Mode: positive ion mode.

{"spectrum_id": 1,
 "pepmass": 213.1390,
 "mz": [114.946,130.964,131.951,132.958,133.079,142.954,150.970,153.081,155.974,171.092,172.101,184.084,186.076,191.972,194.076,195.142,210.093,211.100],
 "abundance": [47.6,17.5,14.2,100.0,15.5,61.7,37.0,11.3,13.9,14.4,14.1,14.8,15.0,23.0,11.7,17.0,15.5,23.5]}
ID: Precursor loses C3H6 to 171.092. Retention 282 s.

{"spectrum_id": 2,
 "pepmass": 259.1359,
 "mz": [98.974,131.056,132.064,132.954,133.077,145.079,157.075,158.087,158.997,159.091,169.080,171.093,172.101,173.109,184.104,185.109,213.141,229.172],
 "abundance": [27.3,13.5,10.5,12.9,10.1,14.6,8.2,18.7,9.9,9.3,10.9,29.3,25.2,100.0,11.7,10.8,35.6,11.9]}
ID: Precursor loses C2H5NO2 to 184.104. Retention 307 s.

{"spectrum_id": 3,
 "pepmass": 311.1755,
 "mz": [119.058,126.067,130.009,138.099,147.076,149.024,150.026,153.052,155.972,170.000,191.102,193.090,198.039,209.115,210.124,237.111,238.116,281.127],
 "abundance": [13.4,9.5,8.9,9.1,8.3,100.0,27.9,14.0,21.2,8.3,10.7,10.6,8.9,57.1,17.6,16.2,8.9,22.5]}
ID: No confident match or formula. Retention 359 s.

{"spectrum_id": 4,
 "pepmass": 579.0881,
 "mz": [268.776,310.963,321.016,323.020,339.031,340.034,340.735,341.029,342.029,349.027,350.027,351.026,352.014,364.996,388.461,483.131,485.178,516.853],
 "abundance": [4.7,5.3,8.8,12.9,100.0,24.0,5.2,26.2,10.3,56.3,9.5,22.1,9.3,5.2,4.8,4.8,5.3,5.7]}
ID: Formula candidates: C25H24O14P+ (84% of fragment height). Retention 395 s.

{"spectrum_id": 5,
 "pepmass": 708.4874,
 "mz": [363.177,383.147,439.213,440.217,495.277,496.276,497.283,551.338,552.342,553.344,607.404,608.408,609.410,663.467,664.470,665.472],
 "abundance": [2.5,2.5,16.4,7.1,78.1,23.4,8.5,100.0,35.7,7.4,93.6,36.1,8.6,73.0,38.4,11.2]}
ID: Precursor loses CH3NO to 663.467. Formula candidates: C36H70NO12+ (98% of fragment height). Retention 632 s.

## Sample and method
MS platform: impact
Material: sea spray aerosol
Extract: aerosol headspace collection
Method: injection 10 uL
Data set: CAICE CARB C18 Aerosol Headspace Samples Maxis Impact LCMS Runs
